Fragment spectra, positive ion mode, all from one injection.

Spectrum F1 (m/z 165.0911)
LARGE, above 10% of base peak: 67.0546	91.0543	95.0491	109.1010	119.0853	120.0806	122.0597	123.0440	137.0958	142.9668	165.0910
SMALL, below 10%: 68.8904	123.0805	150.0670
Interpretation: Neutral losses: CO to 137.0958, C3H6 to 123.0440, CH2O2 to 119.0853. Low-mass fragments fit 123.0805 C8H11O+, 123.0440 C7H7O2+, 120.0806 C8H10N+, 119.0853 C9H11+, 109.1010 C8H13+, 95.0491 C6H7O+, 91.0543 C7H7+, 67.0546 C5H7+. Commonly read as 120.0806 (phenylalanine immonium), 91.0543 (benzyl or tropylium), though other structures fit. No formula scored well. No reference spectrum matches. Eluted at 2.6 min.

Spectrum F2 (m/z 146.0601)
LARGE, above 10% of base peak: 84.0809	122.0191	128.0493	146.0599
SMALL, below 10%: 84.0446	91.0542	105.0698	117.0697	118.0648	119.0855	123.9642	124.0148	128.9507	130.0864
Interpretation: Composition C9H8NO+; not identified further. Eluted at 2.6 min.

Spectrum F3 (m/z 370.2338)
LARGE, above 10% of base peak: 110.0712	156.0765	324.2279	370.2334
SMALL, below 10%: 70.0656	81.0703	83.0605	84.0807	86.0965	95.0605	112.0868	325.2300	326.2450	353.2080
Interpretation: Best ion formula, uncertain: C18H32N3O5+. Likely class: Carboxylic acids and derivatives. Eluted at 2.6 min.
Annotated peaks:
  95.0605 = C5H7N2+
  110.0712 = C5H8N3+
  112.0868 = C5H10N3+
  156.0765 = C6H10N3O2+
  324.2279 = C17H30N3O3+ loss of CH2O2
  370.2334 = C18H32N3O5+ (precursor)

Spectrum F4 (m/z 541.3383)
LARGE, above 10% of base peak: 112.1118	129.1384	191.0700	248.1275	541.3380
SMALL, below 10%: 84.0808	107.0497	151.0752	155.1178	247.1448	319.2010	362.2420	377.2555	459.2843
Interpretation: Ion C30H45N4O5+, likely [M+H]+ of C30H44N4O5; structure open. Eluted at 2.6 min.
Annotated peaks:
  84.0808 = C5H10N+
  107.0497 = C7H7O+
  112.1118 = C7H14N+
  129.1384 = C7H17N2+
  151.0752 = C9H11O2+
  191.0700 = C11H11O3+
  247.1448 = C14H19N2O2+
  248.1275 = C14H18NO3+
  319.2010 = C18H27N2O3+
  362.2420 = C20H32N3O3+
  541.3380 = C30H45N4O5+ (precursor)

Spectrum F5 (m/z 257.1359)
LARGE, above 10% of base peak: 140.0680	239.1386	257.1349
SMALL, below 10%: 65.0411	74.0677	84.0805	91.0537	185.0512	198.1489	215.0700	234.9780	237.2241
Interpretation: Best ion formula, uncertain: C16H18NO2+. The selected precursor is its M+1 isotope peak. Eluted at 2.6 min.

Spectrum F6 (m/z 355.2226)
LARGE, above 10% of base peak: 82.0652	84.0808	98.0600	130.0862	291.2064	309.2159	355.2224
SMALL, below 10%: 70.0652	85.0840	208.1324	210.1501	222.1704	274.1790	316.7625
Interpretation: Best ion formula, uncertain: C18H31N2O5+. This scan alone may not settle the call. Eluted at 2.6 min.
Annotated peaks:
  82.0652 = C5H8N+
  84.0808 = C5H10N+
  98.0600 = C5H8NO+
  130.0862 = C6H12NO2+
  208.1324 = C12H18NO2+
  274.1790 = C17H24NO2+ loss of CH7NO3
  291.2064 = C17H27N2O2+ loss of CH2O2 + H2O
  309.2159 = C17H29N2O3+ loss of CH2O2
  355.2224 = C18H31N2O5+ (precursor)

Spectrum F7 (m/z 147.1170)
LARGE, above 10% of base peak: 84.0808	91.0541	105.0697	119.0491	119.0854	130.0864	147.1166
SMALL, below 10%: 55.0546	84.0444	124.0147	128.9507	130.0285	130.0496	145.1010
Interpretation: Neutral losses: C2H4 to 119.0854, C3H6 to 105.0697, C4H8 to 91.0541. Low-mass fragments fit 145.1010 C11H13+, 119.0854 C9H11+, 105.0697 C8H9+, 91.0541 C7H7+, 55.0546 C4H7+. Commonly read as 91.0541 (benzyl or tropylium), though other structures fit. No formula scored well. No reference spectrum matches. Eluted at 2.6 min.

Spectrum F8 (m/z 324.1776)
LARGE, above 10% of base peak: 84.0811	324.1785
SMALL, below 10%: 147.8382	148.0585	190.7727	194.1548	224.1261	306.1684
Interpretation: Best ion formula, uncertain: C15H27NNaO5+. This scan alone may not settle the call. Eluted at 2.6 min.
Annotated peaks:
  84.0811 = C5H10N+
  224.1261 = C10H19NNaO3+
  306.1684 = C15H25NNaO4+ loss of H2O
  324.1785 = C15H27NNaO5+ (precursor)

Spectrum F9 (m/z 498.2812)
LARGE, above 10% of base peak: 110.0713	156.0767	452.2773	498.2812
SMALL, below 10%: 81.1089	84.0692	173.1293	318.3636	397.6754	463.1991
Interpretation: Best ion formula, uncertain: C24H40N3O8+. This scan alone may not settle the call. Eluted at 2.6 min.
Annotated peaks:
  110.0713 = C5H8N3+
  156.0767 = C6H10N3O2+
  498.2812 = C24H40N3O8+ (precursor)

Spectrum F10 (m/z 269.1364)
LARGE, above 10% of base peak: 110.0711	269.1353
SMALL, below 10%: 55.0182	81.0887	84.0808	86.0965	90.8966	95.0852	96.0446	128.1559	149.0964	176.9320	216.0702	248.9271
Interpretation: Low-mass fragments fit 110.0711 C5H8N3+, 96.0446 C5H6NO+, 95.0852 C7H11+, 86.0965 C5H12N+, 84.0808 C5H10N+, 55.0182 C3H3O+. Commonly read as 110.0711 (histidine immonium), 86.0965 (leucine or isoleucine immonium), 84.0808 (lysine or pipecolate immonium), though other structures fit. No formula scored well. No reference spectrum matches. Eluted at 2.6 min.

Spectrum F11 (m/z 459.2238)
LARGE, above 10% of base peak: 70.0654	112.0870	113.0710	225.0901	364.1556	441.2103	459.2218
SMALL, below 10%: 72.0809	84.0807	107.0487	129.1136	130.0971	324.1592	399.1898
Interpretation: Low-mass fragments fit 113.0710 C5H9N2O+, 72.0809 C4H10N+, 70.0654 C4H8N+. Commonly read as 70.0654 (proline immonium), though other structures fit. Candidate ion formulas, none certain: C23H31N4O6+ (score 0.32, explains 86%); C24H27N8O2+ (score 0.09, explains 81%). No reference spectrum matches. Eluted at 2.7 min.

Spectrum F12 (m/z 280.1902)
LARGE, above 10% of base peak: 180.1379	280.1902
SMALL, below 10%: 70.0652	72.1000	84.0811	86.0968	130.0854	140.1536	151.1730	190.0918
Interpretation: Ion C16H26NO3+, likely [M+H]+ of C16H25NO3; structure open. Eluted at 2.7 min.
Annotated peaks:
  70.0652 = C4H8N+
  84.0811 = C5H10N+
  86.0968 = C5H12N+
  130.0854 = C6H12NO2+
  180.1379 = C11H18NO+
  280.1902 = C16H26NO3+ (precursor)

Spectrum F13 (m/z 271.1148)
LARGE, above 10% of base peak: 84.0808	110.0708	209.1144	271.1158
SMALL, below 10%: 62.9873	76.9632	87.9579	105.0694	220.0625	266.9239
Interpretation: Low-mass fragments fit 110.0708 C5H8N3+, 105.0694 C8H9+, 84.0808 C5H10N+. Commonly read as 110.0708 (histidine immonium), 84.0808 (lysine or pipecolate immonium), though other structures fit. No formula scored well. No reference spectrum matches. Eluted at 2.7 min.

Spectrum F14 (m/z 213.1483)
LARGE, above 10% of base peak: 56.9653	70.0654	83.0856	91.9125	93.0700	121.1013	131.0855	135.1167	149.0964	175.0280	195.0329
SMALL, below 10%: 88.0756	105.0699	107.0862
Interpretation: Low-mass fragments fit 135.1167 C10H15+, 121.1013 C9H13+, 107.0862 C8H11+, 93.0700 C7H9+, 83.0856 C6H11+. No formula scored well. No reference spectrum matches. Eluted at 2.7 min.

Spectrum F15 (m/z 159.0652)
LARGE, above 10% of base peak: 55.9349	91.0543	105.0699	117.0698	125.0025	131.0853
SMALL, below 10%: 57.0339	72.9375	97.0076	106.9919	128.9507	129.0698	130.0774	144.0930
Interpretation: Best ion formula, uncertain: C7H11O4+. This scan alone may not settle the call. Eluted at 2.7 min.

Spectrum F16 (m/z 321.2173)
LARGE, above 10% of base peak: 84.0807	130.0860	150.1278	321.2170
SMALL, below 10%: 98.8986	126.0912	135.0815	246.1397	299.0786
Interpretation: Low-mass fragments fit 150.1278 C10H16N+, 126.0912 C7H12NO+, 84.0807 C5H10N+. Commonly read as 84.0807 (lysine or pipecolate immonium), though other structures fit. Candidate ion formulas, none certain: C18H29N2O3+ (score 0.31, explains 66%). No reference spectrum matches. Eluted at 2.7 min.

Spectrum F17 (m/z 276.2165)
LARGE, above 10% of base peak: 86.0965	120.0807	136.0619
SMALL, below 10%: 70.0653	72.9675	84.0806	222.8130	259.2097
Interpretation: Ion C14H30NO4+, likely [M+H]+ of C14H29NO4; structure open. This scan alone may not settle the call. Eluted at 2.7 min.
Annotated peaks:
  70.0653 = C4H8N+
  84.0806 = C5H10N+
  86.0965 = C5H12N+
  120.0807 = C8H10N+

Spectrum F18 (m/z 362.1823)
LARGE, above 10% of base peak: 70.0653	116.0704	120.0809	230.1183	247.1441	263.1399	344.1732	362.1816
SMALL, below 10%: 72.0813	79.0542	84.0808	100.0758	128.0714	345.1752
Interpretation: Neutral losses: H2O to 344.1732. Low-mass fragments fit 120.0809 C8H10N+, 116.0704 C5H10NO2+, 100.0758 C5H10NO+, 84.0808 C5H10N+, 79.0542 C6H7+, 72.0813 C4H10N+, 70.0653 C4H8N+. Commonly read as 120.0809 (phenylalanine immonium), 70.0653 (proline immonium), though other structures fit. No formula scored well. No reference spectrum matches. Eluted at 2.7 min.

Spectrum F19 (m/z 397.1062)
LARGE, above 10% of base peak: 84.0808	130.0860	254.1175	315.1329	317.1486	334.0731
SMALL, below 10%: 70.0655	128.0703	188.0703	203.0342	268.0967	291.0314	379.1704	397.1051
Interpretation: Neutral losses: SO3 to 317.1486. Low-mass fragments fit 128.0703 C6H10NO2+, 84.0808 C5H10N+. Commonly read as 84.0808 (lysine or pipecolate immonium), though other structures fit. Candidate ion formulas, none certain: C17H21N2O7S+ (score 0.47, explains 91%). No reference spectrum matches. Eluted at 2.7 min.

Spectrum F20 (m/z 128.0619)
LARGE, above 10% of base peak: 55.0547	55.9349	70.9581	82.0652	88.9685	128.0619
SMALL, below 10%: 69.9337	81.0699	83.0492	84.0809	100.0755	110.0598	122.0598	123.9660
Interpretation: Likely inorganic or metal-containing ion. This scan alone may not settle the call. Eluted at 2.7 min.

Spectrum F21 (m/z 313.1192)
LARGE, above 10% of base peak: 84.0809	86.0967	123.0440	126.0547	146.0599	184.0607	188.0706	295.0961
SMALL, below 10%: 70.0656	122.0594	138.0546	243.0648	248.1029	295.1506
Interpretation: Ion C17H17N2O4+, likely [M+H]+ of C17H16N2O4; structure open. Eluted at 2.8 min.
Possible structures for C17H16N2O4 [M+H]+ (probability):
  Calipyridone C, Cc1cc(O)cc(=O)n1C(Cc1c[nH]c2ccccc12)C(=O)O (18%)
  2-(2,6-dihydroxyanilino)-3-(1H-indol-3-yl)propanoic acid, O=C(O)C(Cc1c[nH]c2ccccc12)Nc1c(O)cccc1O (6%)
  Cc1ccc(C(=O)NC(Cc2c[nH]c3ccccc23)C(=O)O)o1 (5%)
  other (71%)
Annotated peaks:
  70.0656 = C4H8N+
  84.0809 = C5H10N+
  122.0594 = C7H8NO+
  123.0440 = C7H7O2+
  126.0547 = C6H8NO2+
  138.0546 = C7H8NO2+
  146.0599 = C9H8NO+
  184.0607 = C8H10NO4+
  188.0706 = C11H10NO2+
  243.0648 = C14H11O4+ loss of C3H6N2

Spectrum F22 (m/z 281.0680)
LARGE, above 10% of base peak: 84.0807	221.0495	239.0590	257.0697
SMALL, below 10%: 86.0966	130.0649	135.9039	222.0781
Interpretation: Low-mass fragments fit 130.0649 C9H8N+, 84.0807 C5H10N+. Candidate ion formulas, none certain: C13H14ClN2O3+ (score 0.16, explains 71%). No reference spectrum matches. Eluted at 2.8 min.

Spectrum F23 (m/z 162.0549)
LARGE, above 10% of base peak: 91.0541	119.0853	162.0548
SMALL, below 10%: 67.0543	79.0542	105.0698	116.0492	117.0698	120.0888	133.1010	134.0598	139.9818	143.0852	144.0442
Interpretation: Ion C9H8NO2+, likely [M+H]+ of C9H7NO2; structure open. Eluted at 2.8 min.

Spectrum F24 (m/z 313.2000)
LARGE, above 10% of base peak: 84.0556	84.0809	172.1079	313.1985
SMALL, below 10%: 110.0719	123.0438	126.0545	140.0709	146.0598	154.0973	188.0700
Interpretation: Low-mass fragments fit 84.0809 C5H10N+, 84.0556 C3H6N3+. No formula scored well. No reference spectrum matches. Eluted at 2.8 min.

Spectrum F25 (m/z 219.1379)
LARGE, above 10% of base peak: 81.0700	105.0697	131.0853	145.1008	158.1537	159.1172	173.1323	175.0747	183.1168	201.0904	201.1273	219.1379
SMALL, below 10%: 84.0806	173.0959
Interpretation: Neutral losses: H2O to 201.1273, 2 H2O to 183.1168, CH2O2 to 173.1323, C2H4O2 to 159.1172. Low-mass fragments fit 173.1323 C13H17+, 159.1172 C12H15+, 158.1537 C9H20NO+, 145.1008 C11H13+, 131.0853 C10H11+, 105.0697 C8H9+, 84.0806 C5H10N+, 81.0700 C6H9+. No formula scored well. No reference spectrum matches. Eluted at 2.8 min.

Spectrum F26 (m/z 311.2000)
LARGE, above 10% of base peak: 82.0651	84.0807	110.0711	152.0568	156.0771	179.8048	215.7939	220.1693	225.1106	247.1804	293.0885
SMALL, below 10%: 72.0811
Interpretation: Low-mass fragments fit 110.0711 C5H8N3+, 84.0807 C5H10N+, 82.0651 C5H8N+, 72.0811 C4H10N+. Commonly read as 110.0711 (histidine immonium), 84.0807 (lysine or pipecolate immonium), though other structures fit. No formula scored well. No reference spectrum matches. Eluted at 2.8 min.

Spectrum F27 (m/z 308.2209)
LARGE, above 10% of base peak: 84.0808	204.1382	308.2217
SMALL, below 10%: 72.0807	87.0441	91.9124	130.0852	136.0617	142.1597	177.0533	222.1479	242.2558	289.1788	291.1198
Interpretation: Ion C18H30NO3+, likely [M+H]+ of C18H29NO3; structure open. Eluted at 2.8 min.
Possible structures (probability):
  Bisoprolol, CC(C)NCC(O)COc1ccc(COCCOC(C)C)cc1 as [M+H-H2O]+ (16%)
  5-(butoxymethyl)-3-(4-piperidin-1-ylbut-2-ynyl)oxolan-2-one, CCCCOCC1CC(CC#CCN2CCCCC2)C(=O)O1 as [M+H]+ (5%)
  other (79%)
Annotated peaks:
  72.0807 = C4H10N+
  84.0808 = C5H10N+
  87.0441 = C4H7O2+
  130.0852 = C6H12NO2+
  142.1597 = C9H20N+
  204.1382 = C13H18NO+
  222.1479 = C13H20NO2+ loss of C5H10O
  308.2217 = C18H30NO3+ (precursor)

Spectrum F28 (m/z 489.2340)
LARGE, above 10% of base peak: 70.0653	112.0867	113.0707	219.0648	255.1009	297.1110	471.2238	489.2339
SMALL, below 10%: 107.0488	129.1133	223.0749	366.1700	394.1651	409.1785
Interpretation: Neutral losses: H2O to 471.2238. Low-mass fragments fit 129.1133 C5H13N4+, 113.0707 C5H9N2O+, 112.0867 C5H10N3+, 70.0653 C4H8N+. Commonly read as 70.0653 (proline immonium), though other structures fit. Candidate ion formulas, none certain: C24H33N4O7+ (score 0.26, explains 94%). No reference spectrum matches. Eluted at 2.8 min.

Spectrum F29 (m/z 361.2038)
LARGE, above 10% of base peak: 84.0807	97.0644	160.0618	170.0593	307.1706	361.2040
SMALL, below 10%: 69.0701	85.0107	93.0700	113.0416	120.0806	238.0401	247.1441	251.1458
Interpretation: Low-mass fragments fit 120.0806 C8H10N+, 93.0700 C7H9+, 84.0807 C5H10N+, 69.0701 C5H9+. Commonly read as 120.0806 (phenylalanine immonium), 84.0807 (lysine or pipecolate immonium), though other structures fit. No formula scored well. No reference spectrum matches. Eluted at 2.8 min.

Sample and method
Organism or sample type: Mus musculus
Instrument: Q Exactive
Study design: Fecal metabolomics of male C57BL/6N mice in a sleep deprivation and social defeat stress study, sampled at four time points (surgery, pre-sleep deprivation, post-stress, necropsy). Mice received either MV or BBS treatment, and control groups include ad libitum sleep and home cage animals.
Run details: latitude and longitude as deposited: 42.06 N, 87.67 W; sleep: sleep deprivation; extract: methanol-water (1:1); method: C18 reverse phase, positive mode, Q Exactive; strain: C57BL/6N; treatment: BBS (control); material: stool; time: post stress
Title: ONR Primary - Stool
Accession: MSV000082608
